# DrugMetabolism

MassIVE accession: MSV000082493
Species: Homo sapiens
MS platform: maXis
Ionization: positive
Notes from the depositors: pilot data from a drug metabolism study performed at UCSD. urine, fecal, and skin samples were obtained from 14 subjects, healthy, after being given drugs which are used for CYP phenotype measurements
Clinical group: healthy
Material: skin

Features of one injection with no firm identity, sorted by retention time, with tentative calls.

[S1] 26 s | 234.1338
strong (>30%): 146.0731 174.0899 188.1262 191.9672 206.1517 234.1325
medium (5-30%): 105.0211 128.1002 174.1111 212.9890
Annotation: Ion formula probably C10H20NO5+.

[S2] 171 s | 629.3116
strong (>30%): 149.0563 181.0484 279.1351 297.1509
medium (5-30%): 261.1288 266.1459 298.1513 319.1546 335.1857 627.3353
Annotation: Composition C38H45O8+; not identified further. A better scan would help confirm this.
Fragment ions: m/z 335.1857 C19H27O5+ | m/z 319.1546 C18H23O5+ | m/z 297.1509 C12H25O8+ | m/z 279.1351 C19H19O2+ | m/z 261.1288 C19H17O+ | m/z 181.0484 C9H9O4+

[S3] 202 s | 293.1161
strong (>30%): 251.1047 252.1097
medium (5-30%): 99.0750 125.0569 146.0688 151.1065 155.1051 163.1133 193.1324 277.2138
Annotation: Composition C19H17O3+; not identified further. A better scan would help confirm this.

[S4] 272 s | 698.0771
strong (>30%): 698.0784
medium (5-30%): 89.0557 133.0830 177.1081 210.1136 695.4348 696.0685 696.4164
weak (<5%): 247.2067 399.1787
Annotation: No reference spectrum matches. No confident formula.

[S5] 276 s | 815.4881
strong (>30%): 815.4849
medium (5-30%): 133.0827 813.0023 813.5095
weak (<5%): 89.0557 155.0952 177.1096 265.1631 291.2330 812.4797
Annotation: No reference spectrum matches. No confident formula.

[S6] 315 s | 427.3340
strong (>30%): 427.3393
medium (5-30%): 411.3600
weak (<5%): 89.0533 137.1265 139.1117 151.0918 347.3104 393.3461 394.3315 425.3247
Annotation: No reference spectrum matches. No confident formula. Precursor loses H2S to 393.3461.

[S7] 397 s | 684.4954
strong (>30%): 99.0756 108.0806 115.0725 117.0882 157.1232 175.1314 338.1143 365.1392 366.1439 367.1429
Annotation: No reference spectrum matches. No confident formula. Low-mass fragments fit 157.1232 C9H17O2+, 108.0806 C7H10N+.

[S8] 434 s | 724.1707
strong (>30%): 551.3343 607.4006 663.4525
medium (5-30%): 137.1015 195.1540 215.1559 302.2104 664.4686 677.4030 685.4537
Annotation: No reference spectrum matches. No confident formula.
